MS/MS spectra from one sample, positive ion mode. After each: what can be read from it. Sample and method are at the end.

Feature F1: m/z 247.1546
(89.0236 100%) [C3H5O3+ (loss of C9H18O2)]  (99.0065 29%)  (173.0800 26%) [C8H13O4+ (loss of C4H10O)]  (212.1435 25%)  (135.0279 18%) [C4H7O5+ (loss of C8H16)]  (234.1068 18%)  (143.0385 13%)  (107.0345 13%) [C3H7O4+ (loss of C9H16O)]  (126.0564 13%)  (193.0808 12%)
Which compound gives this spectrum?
C12H23O5+; most likely C12H22O5 as [M+H]+. No structure assigned. This scan alone may not settle the call. RT 4.2 min.
Possible structures for C12H22O5 [M+H]+ (probability): 0.14 butyl 2-(2-butoxy-2-oxoethoxy)acetate, CCCCOC(=O)COCC(=O)OCCCC; 0.07 dibutyl (s)-malate, CCCCOC(=O)CC(O)C(=O)OCCCC; 0.79 none of these

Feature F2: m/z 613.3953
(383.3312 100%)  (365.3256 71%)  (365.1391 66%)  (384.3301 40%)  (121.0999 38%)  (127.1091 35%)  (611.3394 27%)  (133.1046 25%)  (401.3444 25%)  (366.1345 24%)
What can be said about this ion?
The ion is C33H57O10+. This scan alone may not settle the call. RT 4.2 min.

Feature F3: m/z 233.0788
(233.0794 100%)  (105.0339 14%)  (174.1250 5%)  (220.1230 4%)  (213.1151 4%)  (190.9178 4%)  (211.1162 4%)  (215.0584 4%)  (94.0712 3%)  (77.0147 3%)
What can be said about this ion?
Ion formula probably C11H14NaO4+. This scan alone may not settle the call. RT 4.2 min.

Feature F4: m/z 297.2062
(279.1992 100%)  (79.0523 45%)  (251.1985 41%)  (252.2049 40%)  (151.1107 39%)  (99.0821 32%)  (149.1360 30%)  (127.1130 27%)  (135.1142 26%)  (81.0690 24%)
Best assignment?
Ion formula probably C17H29O4+. Some main peaks are unassigned, so the spectrum may be mixed. RT 4.2 min.

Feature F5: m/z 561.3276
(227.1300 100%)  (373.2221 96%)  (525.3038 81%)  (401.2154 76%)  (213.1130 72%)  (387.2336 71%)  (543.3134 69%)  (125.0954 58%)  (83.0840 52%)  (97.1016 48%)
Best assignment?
The ion is C28H49O11+. RT 4.2 min.

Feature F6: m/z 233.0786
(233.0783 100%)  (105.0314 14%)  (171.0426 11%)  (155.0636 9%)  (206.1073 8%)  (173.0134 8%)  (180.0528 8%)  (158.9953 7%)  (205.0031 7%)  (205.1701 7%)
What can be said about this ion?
Ion formula probably C11H14NaO4+. This scan alone may not settle the call. RT 4.3 min.

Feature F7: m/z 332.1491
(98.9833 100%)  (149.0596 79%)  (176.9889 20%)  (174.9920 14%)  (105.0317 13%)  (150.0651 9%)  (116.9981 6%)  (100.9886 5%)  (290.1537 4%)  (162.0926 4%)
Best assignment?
The ion is C18H22NO5+. This scan alone may not settle the call. Some main peaks are unassigned, so the spectrum may be mixed. RT 4.3 min.

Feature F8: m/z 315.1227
(149.0593 100%) [C9H9O2+ (loss of C9H10O3)]  (105.0340 26%) [C7H5O+]  (150.0629 11%)  (298.2764 6%)  (106.0365 5%)  (83.0842 5%)  (224.0215 4%)  (111.1155 3%)  (160.1060 3%)  (149.0291 3%)
Best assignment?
Tentatively Diethylene glycol dibenzoate, O=C(OCCOCCOC(=O)c1ccccc1)c1ccccc1 or a related isomer (C18H18O5, [M+H]+). This scan alone may not settle the call. RT 4.3 min.
Possible structures for C18H18O5 [M+H]+ (probability): 0.46 Diethylene glycol dibenzoate, O=C(OCCOCCOC(=O)c1ccccc1)c1ccccc1; 0.54 none of these

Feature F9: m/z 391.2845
(355.2635 100%) [C24H35O2+ (loss of 2 H2O)]  (337.2517 43%) [C24H33O+ (loss of 3 H2O)]  (373.2746 34%) [C24H37O3+ (loss of H2O)]  (356.2664 20%)  (131.0863 12%) [C10H11+]  (159.1171 11%) [C12H15+]  (319.2426 9%) [C24H31+ (loss of H8O4)]  (199.1485 9%) [C15H19+ (loss of C9H20O4)]  (145.1020 8%) [C11H13+]  (107.0875 7%)
Annotation?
Likely cholic acid, CC(CCC(=O)O)C1CCC2C3C(O)CC4CC(O)CCC4(C)C3CC(O)C12C or a close isomer (C24H40O5, [M+H-H2O]+). Class: Steroids and steroid derivatives. RT 4.3 min.
Possible structures (probability): 0.35 cholic acid, CC(CCC(=O)O)C1CCC2C3C(O)CC4CC(O)CCC4(C)C3CC(O)C12C as [M+H-H2O]+; 0.04 CC(CCC(=O)O)C1CCC2C3CCC4CC(O)CCC4(C)C34OC4CC12C as [M+H]+; 0.04 3beta-Hydroxy-11-oxo-5beta-cholan-24-oic Acid, CC(CCC(=O)O)C1CCC2C3CCC4CC(O)CCC4(C)C3C(=O)CC12C as [M+H]+; 0.04 CC(CCC(=O)O)C1CCC2C3C(O)CC4CC(O)CCC4(C)C3C(O)CC12C as [M+H-H2O]+; 0.04 3alpha,12alpha,15alpha-Trihydroxy-5beta-cholan-24-oic Acid, CC(CCC(=O)O)C1CC(O)C2C3CCC4CC(O)CCC4(C)C3CC(O)C12C as [M+H-H2O]+; 0.49 none of these

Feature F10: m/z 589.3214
(227.1275 100%) [C12H19O4+]  (401.2167 83%) [C20H33O8+ (loss of C9H16O4)]  (125.0957 78%) [C8H13O+]  (571.3079 77%)  (415.2274 70%)  (383.2057 64%) [C20H31O7+]  (83.0855 63%) [C6H11+]  (213.1120 55%) [C11H17O4+]  (553.3042 46%)  (171.1030 44%)
Identity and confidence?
Ion formula probably C29H49O12+. RT 4.3 min.

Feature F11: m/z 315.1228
(149.0598 100%) [C9H9O2+ (loss of C9H10O3)]  (105.0336 47%) [C7H5O+]  (245.0713 10%)  (263.0758 7%)  (189.1144 7%)  (83.0863 7%) [C6H11+]  (150.0619 6%)  (106.0393 5%)  (238.0965 5%)  (95.0854 5%) [C7H11+]
Identity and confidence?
Tentatively Diethylene glycol dibenzoate, O=C(OCCOCCOC(=O)c1ccccc1)c1ccccc1 (C18H18O5, [M+H]+). RT 4.3 min.
Possible structures for C18H18O5 [M+H]+ (probability): 0.51 Diethylene glycol dibenzoate, O=C(OCCOCCOC(=O)c1ccccc1)c1ccccc1; 0.49 none of these

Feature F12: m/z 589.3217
(227.1279 100%) [C12H19O4+]  (401.2178 95%) [C20H33O8+ (loss of C9H16O4)]  (571.3109 44%) [C29H47O11+ (loss of H2O)]  (553.3022 43%) [C29H45O10+ (loss of 2 H2O)]  (397.2233 42%)  (213.1142 41%)  (125.0961 35%) [C8H13O+]  (383.2085 34%)  (415.2347 30%)  (111.0807 21%) [C7H11O+]
What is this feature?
Ion formula probably C29H49O12+. RT 4.3 min.

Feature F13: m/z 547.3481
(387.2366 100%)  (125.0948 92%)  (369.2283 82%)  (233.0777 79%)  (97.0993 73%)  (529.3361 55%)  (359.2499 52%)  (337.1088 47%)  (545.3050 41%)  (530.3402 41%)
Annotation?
Ion formula probably C28H51O10+. This scan alone may not settle the call. RT 4.3 min.

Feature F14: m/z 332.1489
(149.0590 100%) [C9H9O2+ (loss of C9H13NO3)]  (330.2059 39%)  (105.0333 32%) [C7H5O+]  (150.0624 13%)  (98.9791 10%)  (149.0164 10%)  (217.1209 10%)  (77.0383 7%) [C6H5+]  (260.2006 5%)  (298.0789 5%)
What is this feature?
Ion formula probably C18H22NO5+. RT 4.3 min.

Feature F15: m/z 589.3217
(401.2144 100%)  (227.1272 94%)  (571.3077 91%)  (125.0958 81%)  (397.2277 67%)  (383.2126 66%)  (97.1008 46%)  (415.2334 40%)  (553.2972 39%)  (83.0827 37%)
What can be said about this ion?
The ion is C29H49O12+. This scan alone may not settle the call. RT 4.4 min.

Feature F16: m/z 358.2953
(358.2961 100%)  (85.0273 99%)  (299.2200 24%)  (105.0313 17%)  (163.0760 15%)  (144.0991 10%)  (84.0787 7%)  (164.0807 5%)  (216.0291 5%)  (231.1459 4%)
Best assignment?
The ion is C20H40NO4+. This scan alone may not settle the call. RT 4.4 min.

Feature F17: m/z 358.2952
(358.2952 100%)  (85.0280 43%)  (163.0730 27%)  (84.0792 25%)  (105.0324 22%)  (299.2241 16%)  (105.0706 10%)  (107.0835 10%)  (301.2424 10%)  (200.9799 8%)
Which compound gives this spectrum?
Ion formula probably C20H40NO4+. RT 4.4 min.

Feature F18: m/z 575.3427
(387.2384 100%) [C20H35O7+ (loss of C9H16O4)]  (227.1293 94%)  (125.0957 59%) [C8H13O+]  (557.3303 53%) [C29H49O10+ (loss of H2O)]  (97.1002 52%) [C7H13+]  (415.2356 48%)  (539.3198 42%) [C29H47O9+ (loss of 2 H2O)]  (369.2286 35%)  (189.1126 34%) [C9H17O4+]  (388.2411 33%)
Best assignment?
Ion formula probably C29H51O11+. RT 4.4 min.

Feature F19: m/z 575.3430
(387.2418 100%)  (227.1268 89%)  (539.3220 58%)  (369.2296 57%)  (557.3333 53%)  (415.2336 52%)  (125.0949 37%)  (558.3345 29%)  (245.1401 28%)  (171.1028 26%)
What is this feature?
Ion formula probably C29H51O11+. This scan alone may not settle the call. RT 4.4 min.

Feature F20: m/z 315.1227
(149.0592 100%) [C9H9O2+ (loss of C9H10O3)]  (105.0327 18%) [C7H5O+]  (295.2277 14%)  (150.0620 7%)  (277.2187 6%)  (93.0705 4%) [C7H9+]  (296.2279 3%)  (81.0696 3%)  (79.0538 3%)  (109.1003 2%)
What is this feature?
Tentatively Diethylene glycol dibenzoate, O=C(OCCOCCOC(=O)c1ccccc1)c1ccccc1 or a related isomer (C18H18O5, [M+H]+). This scan alone may not settle the call. RT 4.5 min.
Possible structures for C18H18O5 [M+H]+ (probability): 0.36 Diethylene glycol dibenzoate, O=C(OCCOCCOC(=O)c1ccccc1)c1ccccc1; 0.64 none of these

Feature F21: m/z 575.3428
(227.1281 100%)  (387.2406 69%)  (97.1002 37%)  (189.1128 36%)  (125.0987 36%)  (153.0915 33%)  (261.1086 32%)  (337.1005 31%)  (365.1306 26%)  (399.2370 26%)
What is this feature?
Ion formula probably C29H51O11+. This scan alone may not settle the call. RT 4.5 min.

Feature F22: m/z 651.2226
(337.1064 100%) [C20H17O5+]  (338.1060 22%)  (613.3644 9%)  (213.1084 7%)  (339.1147 6%)  (181.1262 6%)  (501.2699 6%)  (110.0603 5%)  (123.0823 5%)  (491.2557 5%)
Best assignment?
Ion formula probably C36H36NaO10+. This scan alone may not settle the call. RT 4.5 min.

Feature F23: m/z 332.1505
(149.0596 100%) [C9H9O2+ (loss of C9H13NO3)]  (105.0337 41%) [C7H5O+]  (150.0666 20%) [C9H10O2+•]  (295.2301 12%)  (81.0701 9%) [C6H9+]  (78.0035 8%)  (148.9563 8%)  (313.0479 8%)  (97.0636 8%)  (189.0584 8%)
What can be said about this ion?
The ion is C18H22NO5+. This scan alone may not settle the call. RT 4.5 min.

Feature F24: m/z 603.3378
(415.2328 100%) [C21H35O8+ (loss of C9H16O4)]  (227.1280 85%) [C12H19O4+]  (397.2236 65%)  (585.3279 35%) [C30H49O11+ (loss of H2O)]  (125.0964 33%) [C8H13O+]  (567.3158 30%) [C30H47O10+ (loss of 2 H2O)]  (416.2353 24%)  (171.1019 16%) [C9H15O3+]  (97.1005 15%) [C7H13+]  (568.3185 13%)
Which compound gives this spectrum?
Ion formula probably C30H51O12+. RT 4.5 min.

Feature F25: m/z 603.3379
(415.2339 100%)  (227.1287 82%) [C12H19O4+]  (397.2228 58%) [C21H33O7+]  (585.3275 43%) [C30H49O11+ (loss of H2O)]  (125.0957 36%) [C8H13O+]  (567.3192 31%)  (189.1109 22%)  (97.1012 21%) [C7H13+]  (416.2363 18%)  (586.3328 16%)
Annotation?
The ion is C30H51O12+. RT 4.5 min.

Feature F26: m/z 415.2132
(119.0852 100%) [C9H11+]  (135.0785 15%)  (120.0895 14%)  (107.0837 6%)  (129.0549 6%) [C6H9O3+]  (145.0655 6%) [C10H9O+]  (147.1159 5%) [C11H15+]  (413.1857 4%)  (179.1522 4%)  (364.1901 4%)
Annotation?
C24H31O6+; most likely C24H30O6 as [M+H]+. No structure assigned. This scan alone may not settle the call. RT 4.5 min.
Possible structures for C24H30O6 [M+H]+ (probability): 0.13 Dimethyldibenzylidene sorbitol, Cc1ccc(C2OC3COC(c4ccc(C)c(C)c4)OC3C(C(O)CO)O2)cc1C; 0.07 Austinoneol, C=C1C2(C)CC3=C(C)C4(C=CC(=O)OC4(C)C)CCC3(C)C1(C(=O)OC)C(=O)C2O; 0.80 none of these

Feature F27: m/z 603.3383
(227.1278 100%) [C12H19O4+]  (415.2338 100%) [C21H35O8+ (loss of C9H16O4)]  (397.2248 67%)  (585.3247 35%)  (567.3119 31%)  (125.0957 29%) [C8H13O+]  (97.1009 28%) [C7H13+]  (416.2375 21%)  (398.2285 19%)  (586.3315 16%)
Which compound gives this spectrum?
Ion formula probably C30H51O12+. This scan alone may not settle the call. RT 4.5 min.

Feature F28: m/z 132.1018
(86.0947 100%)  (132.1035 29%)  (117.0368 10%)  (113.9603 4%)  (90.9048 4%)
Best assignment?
The ion is C6H14NO2+. RT 4.6 min.

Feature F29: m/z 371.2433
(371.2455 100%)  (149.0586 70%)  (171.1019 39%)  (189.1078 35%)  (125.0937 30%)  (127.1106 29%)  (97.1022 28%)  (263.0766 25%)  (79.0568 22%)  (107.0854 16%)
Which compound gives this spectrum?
By mass alone: 171.1019 C9H15O3+, 107.0854 C8H11+. No formula scored well. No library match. RT 4.9 min.

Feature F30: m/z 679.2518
(365.1369 100%) [C20H22NaO5+]  (337.1055 52%) [C18H18NaO5+]  (338.1099 14%)  (366.1406 11%)  (149.0589 10%) [C9H9O2+]  (619.2215 9%)  (620.2359 9%)  (263.2363 4%) [C18H31O+]  (677.4043 4%)  (161.1328 4%)
Annotation?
Ion formula probably C38H40NaO10+. Another ion of the same compound would help confirm this. RT 4.9 min.

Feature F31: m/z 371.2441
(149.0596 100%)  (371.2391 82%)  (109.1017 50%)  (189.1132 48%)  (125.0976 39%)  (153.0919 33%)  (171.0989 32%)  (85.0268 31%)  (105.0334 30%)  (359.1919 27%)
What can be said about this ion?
No formula scored well. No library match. RT 4.9 min.

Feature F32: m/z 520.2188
(149.0593 100%) [C9H9O2+]  (184.0756 17%) [C12H10NO+]  (193.0863 16%) [C11H13O3+]  (105.0322 14%)  (337.1286 11%) [C17H21O7+ (loss of C9H13NO3)]  (150.0629 11%)  (293.1067 5%)  (99.0443 5%) [C5H7O2+]  (151.0663 3%)  (163.0744 3%)
What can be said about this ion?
Ion formula probably C26H34NO10+. Another ion of the same compound would help confirm this. RT 4.9 min.

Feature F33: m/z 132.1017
(86.0956 100%) [C5H12N+ (loss of CH2O2)]  (132.1041 33%)  (113.9616 11%)  (90.9020 6%)  (115.9644 5%)
Identity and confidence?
Tentatively Leucine, CC(C)CC(N)C(=O)O or a related isomer (C6H13NO2, [M+H]+). Class: Carboxylic acids and derivatives. RT 4.9 min.
Possible structures for C6H13NO2 [M+H]+ (probability): 0.60 Leucine, CC(C)CC(N)C(=O)O; 0.06 Isoleucine, CCC(C)C(N)C(=O)O; 0.34 none of these

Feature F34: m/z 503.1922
(149.0606 100%) [C9H9O2+]  (105.0335 20%) [C7H5O+]  (193.0860 12%) [C11H13O3+]  (337.1284 6%) [C17H21O7+ (loss of C9H10O3)]  (150.0640 6%)  (160.9885 6%)  (95.0517 5%)  (440.3117 5%)  (106.0339 5%)  (107.0834 5%)
Best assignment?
C26H31O10+; most likely C26H30O10 as [M+H]+. No structure assigned. This scan alone may not settle the call. RT 4.9 min.
Possible structures for C26H30O10 [M+H]+ (probability): 0.12 O=C(CCC(=O)OCCOCCOC(=O)c1ccccc1)OCCOCCOC(=O)c1ccccc1 (in silico); 0.88 none of these

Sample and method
Species: Homo sapiens
MS platform: maXis
Recent antibiotic use: <1 month
Material: stool
Extract: ethanol extraction
Dataset: CMI - UVA Fecal Metabolomics 10.11.2018
Accession: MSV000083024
